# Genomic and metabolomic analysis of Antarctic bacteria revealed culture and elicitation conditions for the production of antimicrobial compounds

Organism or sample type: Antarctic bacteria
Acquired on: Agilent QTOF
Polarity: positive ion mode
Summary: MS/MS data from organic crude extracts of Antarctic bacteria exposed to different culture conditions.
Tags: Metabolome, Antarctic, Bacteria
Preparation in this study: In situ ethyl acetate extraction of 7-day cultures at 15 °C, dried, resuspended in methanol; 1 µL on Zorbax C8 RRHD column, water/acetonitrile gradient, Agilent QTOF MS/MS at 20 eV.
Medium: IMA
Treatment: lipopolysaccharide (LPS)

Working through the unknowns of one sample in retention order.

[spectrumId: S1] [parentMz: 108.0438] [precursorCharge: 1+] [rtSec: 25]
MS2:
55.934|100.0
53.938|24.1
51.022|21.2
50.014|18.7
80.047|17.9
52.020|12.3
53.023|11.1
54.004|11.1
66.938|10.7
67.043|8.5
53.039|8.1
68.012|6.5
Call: Ion formula C6H6NO+; adduct and structure open. A better scan would help confirm this. Much of the strong signal is not assigned to this ion.

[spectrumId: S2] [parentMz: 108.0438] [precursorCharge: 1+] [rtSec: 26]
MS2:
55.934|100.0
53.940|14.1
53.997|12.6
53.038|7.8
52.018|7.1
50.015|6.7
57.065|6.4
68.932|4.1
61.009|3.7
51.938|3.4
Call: Ion formula C6H6NO+; adduct and structure open. A better scan would help confirm this. Much of the strong signal is not assigned to this ion.

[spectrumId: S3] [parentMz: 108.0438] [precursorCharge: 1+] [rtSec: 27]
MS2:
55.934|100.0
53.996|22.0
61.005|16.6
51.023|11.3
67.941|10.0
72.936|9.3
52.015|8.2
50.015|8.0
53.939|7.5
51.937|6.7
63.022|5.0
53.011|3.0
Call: Best ion formula, uncertain: C6H6NO+. A better scan would help confirm this. Much of the strong signal is not assigned to this ion.

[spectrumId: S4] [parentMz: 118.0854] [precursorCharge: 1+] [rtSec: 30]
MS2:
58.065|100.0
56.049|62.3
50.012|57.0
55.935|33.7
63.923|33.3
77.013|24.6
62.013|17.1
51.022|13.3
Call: Ion formula C5H12NO2+; adduct and structure open. A better scan would help confirm this.
Peak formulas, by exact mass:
  51.022: C4H3+ loss of CH9NO2
  56.049: C3H6N+ loss of C2H6O2
  58.065: C3H8N+ loss of C2H4O2

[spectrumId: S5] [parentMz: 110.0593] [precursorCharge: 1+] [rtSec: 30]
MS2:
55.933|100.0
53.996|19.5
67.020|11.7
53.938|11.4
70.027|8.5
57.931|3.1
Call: Best ion formula, uncertain: C6H8NO+. Much of the strong signal is not assigned to this ion.

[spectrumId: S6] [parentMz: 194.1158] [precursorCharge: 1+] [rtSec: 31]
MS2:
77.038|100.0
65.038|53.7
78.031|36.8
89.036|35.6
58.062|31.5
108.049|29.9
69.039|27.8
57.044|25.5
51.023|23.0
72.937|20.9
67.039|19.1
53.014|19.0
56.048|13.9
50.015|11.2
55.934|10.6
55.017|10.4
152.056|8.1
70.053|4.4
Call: C11H16NO2+; most likely C11H15NO2 as [M+H]+. No structure assigned. Much of the strong signal is not assigned to this ion.

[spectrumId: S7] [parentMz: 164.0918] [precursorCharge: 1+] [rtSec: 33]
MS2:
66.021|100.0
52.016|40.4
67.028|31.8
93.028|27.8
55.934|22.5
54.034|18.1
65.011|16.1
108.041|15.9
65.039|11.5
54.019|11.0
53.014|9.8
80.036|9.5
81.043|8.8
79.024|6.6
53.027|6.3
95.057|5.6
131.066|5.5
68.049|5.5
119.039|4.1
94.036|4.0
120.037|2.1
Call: C7H10N5+; most likely C7H9N5 as [M+H]+. No structure assigned. A better scan would help confirm this.
Peak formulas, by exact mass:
  53.014: C2HN2+ loss of C5H9N3
  54.034: C3H4N+ loss of C4H6N4
  67.028: C3H3N2+ loss of C4H7N3
  68.049: C4H6N+ loss of C3H4N4
  81.043: C4H5N2+ loss of C3H5N3
Candidates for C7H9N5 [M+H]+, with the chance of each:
  6-dimethylaminopurine, CN(C)c1ncnc2nc[nH]c12, p=0.41
  N,N-dimethylpurin-4-amine, CN(C)C12N=CN=CC1=NC=N2, p=0.04
  something else, p=0.55

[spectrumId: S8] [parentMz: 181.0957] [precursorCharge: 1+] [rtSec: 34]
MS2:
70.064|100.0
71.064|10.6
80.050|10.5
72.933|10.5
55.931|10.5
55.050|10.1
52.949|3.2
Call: Ion formula C9H13N2O2+; adduct and structure open. A better scan would help confirm this.
Peak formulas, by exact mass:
  70.064: C4H8N+ loss of C5H5NO2
  80.050: C5H6N+ loss of C4H7NO2

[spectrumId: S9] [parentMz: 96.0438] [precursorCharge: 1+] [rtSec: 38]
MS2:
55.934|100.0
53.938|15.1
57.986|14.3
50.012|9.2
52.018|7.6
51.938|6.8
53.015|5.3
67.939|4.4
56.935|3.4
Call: Ion formula C5H6NO+; adduct and structure open. A better scan would help confirm this. Much of the strong signal is not assigned to this ion.

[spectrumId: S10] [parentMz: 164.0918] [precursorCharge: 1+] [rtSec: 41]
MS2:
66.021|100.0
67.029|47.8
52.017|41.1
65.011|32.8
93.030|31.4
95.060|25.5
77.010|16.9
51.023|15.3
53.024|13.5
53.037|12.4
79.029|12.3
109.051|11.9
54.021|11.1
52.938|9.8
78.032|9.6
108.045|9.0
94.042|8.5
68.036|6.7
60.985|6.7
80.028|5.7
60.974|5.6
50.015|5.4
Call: Tentatively 6-dimethylaminopurine, CN(C)c1ncnc2nc[nH]c12 (C7H9N5, [M+H]+).
Peak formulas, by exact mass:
  51.023: C4H3+ loss of C3H7N5
  52.017: C3H2N+ loss of C4H8N4
  53.037: C4H5+ loss of C3H5N5
  67.029: C3H3N2+ loss of C4H7N3
  79.029: C4H3N2+ loss of C3H7N3
  95.060: C5H7N2+ loss of C2H3N3
  109.051: C4H5N4+ loss of C3H5N
Candidates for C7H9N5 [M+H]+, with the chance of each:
  6-dimethylaminopurine, CN(C)c1ncnc2nc[nH]c12, p=0.54
  something else, p=0.46

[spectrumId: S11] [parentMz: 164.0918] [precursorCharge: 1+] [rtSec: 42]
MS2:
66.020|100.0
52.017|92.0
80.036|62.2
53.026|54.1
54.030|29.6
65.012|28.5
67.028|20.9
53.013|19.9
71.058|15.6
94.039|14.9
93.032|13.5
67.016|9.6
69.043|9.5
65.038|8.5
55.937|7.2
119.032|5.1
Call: [M+H]+ of C7H9N5, probably 6-dimethylaminopurine, CN(C)c1ncnc2nc[nH]c12.
Peak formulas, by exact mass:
  52.017: C3H2N+ loss of C4H8N4
  53.013: C2HN2+ loss of C5H9N3
  65.012: C3HN2+ loss of C4H9N3
  67.028: C3H3N2+ loss of C4H7N3
  69.043: C3H5N2+ loss of C4H5N3
  94.039: C4H4N3+ loss of C3H6N2
Candidates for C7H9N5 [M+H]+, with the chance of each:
  6-dimethylaminopurine, CN(C)c1ncnc2nc[nH]c12, p=0.83
  something else, p=0.17

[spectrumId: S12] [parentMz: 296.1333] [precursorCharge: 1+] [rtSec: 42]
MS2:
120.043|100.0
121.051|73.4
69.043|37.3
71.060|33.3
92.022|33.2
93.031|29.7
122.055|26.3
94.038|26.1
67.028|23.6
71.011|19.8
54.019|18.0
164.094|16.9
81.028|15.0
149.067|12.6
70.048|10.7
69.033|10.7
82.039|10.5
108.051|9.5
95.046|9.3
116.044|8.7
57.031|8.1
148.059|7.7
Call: [M+H]+ of C12H17N5O4, probably N6,N6-Dimethyladenosine, CN(C)c1ncnc2c1ncn2C1OC(CO)C(O)C1O. A better scan would help confirm this.
Peak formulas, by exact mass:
  67.028: C3H3N2+
  69.033: C4H5O+
  69.043: C3H5N2+
  71.060: C3H7N2+
  82.039: C3H4N3+
  116.044: C3H6N3O2+ loss of C9H12N2O2
  148.059: C5H10NO4+ loss of C7H8N4
Candidates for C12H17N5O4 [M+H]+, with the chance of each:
  N6,N6-Dimethyladenosine, CN(C)c1ncnc2c1ncn2C1OC(CO)C(O)C1O, p=0.73
  CN(C)c1ncnc2c1cnn2C1OC(CO)C(O)C1O, p=0.04
  something else, p=0.23

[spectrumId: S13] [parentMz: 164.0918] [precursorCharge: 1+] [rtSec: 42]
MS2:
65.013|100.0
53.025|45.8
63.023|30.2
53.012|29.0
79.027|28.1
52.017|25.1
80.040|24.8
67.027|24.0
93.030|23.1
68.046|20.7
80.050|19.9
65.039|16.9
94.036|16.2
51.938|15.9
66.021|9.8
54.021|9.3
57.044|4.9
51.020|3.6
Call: C7H10N5+; most likely C7H9N5 as [M+H]+. No structure assigned.
Peak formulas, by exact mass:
  52.017: C3H2N+ loss of C4H8N4
  53.012: C2HN2+ loss of C5H9N3
  57.044: C2H5N2+ loss of C5H5N3
  65.013: C3HN2+ loss of C4H9N3
  67.027: C3H3N2+ loss of C4H7N3
  80.050: C5H6N+ loss of C2H4N4
Candidates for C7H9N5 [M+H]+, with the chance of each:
  6-dimethylaminopurine, CN(C)c1ncnc2nc[nH]c12, p=0.29
  something else, p=0.71

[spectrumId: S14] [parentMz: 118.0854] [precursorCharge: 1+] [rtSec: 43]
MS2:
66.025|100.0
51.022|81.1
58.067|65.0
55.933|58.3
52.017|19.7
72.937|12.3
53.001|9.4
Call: Ion formula C5H12NO2+; adduct and structure open. A better scan would help confirm this. Much of the strong signal is not assigned to this ion.

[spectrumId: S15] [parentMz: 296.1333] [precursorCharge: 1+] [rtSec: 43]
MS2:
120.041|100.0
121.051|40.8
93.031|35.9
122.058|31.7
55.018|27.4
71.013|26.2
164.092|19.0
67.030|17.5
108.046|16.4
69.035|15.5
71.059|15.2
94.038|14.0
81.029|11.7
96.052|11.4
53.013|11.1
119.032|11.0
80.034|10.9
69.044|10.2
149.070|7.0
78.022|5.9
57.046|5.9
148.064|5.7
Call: [M+H]+ of C12H17N5O4, probably N6,N6-Dimethyladenosine, CN(C)c1ncnc2c1ncn2C1OC(CO)C(O)C1O.
Peak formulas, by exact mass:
  53.013: C2HN2+
  55.018: C3H3O+
  57.046: C2H5N2+
  67.030: C3H3N2+
  69.044: C3H5N2+
  71.013: C3H3O2+
  71.059: C3H7N2+
  80.034: CH6NO3+
  94.038: C4H4N3+
  149.070: C8H9N2O+ loss of C4H9N3O3
Candidates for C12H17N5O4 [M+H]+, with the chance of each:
  N6,N6-Dimethyladenosine, CN(C)c1ncnc2c1ncn2C1OC(CO)C(O)C1O, p=0.75
  something else, p=0.25

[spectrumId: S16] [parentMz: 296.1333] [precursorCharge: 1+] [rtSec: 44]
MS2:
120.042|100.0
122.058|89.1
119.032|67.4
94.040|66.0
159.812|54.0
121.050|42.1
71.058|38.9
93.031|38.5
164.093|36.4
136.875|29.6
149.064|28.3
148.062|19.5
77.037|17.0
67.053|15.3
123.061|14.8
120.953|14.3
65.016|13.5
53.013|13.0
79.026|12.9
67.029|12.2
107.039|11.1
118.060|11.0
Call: [M+H]+ of C12H17N5O4, probably N6,N6-Dimethyladenosine, CN(C)c1ncnc2c1ncn2C1OC(CO)C(O)C1O.
Peak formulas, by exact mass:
  53.013: C2HN2+
  67.029: C3H3N2+
  67.053: C5H7+
  94.040: C4H4N3+
  118.060: C3H8N3O2+ loss of C9H10N2O2
  148.062: C6H6N5+ loss of C6H12O4
  164.093: C7H10N5+ (piece *n1cnc2c(N(C)C)ncnc21)
Candidates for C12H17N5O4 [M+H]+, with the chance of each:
  N6,N6-Dimethyladenosine, CN(C)c1ncnc2c1ncn2C1OC(CO)C(O)C1O, p=0.79
  something else, p=0.21

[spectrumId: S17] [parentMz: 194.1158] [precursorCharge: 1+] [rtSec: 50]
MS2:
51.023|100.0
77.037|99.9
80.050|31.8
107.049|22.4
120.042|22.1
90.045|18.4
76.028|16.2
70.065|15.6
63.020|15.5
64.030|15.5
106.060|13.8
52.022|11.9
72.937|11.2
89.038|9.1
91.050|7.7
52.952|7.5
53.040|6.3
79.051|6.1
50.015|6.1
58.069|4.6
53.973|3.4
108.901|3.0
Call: C11H16NO2+; most likely C11H15NO2 as [M+H]+. No structure assigned.
Peak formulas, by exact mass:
  51.023: C4H3+ loss of C7H13NO2
  70.065: C4H8N+ loss of C7H8O2
  77.037: C6H5+ loss of C5H11NO2
  80.050: C5H6N+ loss of C6H10O2
  89.038: C7H5+ loss of C4H11NO2
  107.049: C7H7O+ loss of C4H9NO

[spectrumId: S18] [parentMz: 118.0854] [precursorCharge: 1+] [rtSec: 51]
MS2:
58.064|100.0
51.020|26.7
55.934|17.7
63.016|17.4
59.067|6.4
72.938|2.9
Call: Ion formula C5H12NO2+; adduct and structure open. A better scan would help confirm this.
Peak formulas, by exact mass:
  58.064: C3H8N+ loss of C2H4O2

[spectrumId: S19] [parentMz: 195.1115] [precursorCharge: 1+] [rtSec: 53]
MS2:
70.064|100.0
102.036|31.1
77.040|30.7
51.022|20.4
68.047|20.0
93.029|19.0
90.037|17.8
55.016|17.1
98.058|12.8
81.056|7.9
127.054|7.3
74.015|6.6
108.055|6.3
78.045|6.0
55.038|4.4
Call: Best ion formula, uncertain: C10H15N2O2+.
Peak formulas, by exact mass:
  51.022: C4H3+ loss of C6H12N2O2
  55.016: C3H3O+ loss of C7H12N2O
  70.064: C4H8N+ loss of C6H7NO2
  77.040: C6H5+ loss of C4H10N2O2
Candidates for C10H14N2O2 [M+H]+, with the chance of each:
  O=C1C2CCCN2C(=O)C2CCCN12, p=0.34
  something else, p=0.66

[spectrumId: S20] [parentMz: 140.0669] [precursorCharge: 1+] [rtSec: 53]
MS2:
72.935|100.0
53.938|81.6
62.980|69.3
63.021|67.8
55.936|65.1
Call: Ion formula C5H11NNaO2+; adduct and structure open. Another ion of the same compound would help confirm this. Much of the strong signal is not assigned to this ion.

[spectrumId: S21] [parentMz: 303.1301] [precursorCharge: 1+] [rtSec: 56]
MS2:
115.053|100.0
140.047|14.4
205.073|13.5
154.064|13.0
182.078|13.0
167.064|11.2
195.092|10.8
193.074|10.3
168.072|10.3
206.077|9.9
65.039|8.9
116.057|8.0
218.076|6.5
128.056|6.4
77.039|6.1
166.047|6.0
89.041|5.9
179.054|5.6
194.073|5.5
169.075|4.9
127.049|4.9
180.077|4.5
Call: Low-mass fragments fit 77.039 C6H5+, 65.039 C5H5+.

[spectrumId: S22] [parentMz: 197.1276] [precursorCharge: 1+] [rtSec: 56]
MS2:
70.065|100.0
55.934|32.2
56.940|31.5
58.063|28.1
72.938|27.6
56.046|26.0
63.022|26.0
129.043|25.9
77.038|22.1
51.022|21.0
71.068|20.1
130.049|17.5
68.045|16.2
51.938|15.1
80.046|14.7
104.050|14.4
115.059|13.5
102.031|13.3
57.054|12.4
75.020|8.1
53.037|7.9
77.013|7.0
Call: C10H17N2O2+; most likely C10H16N2O2 as [M+H]+. No structure assigned. Much of the strong signal is not assigned to this ion.
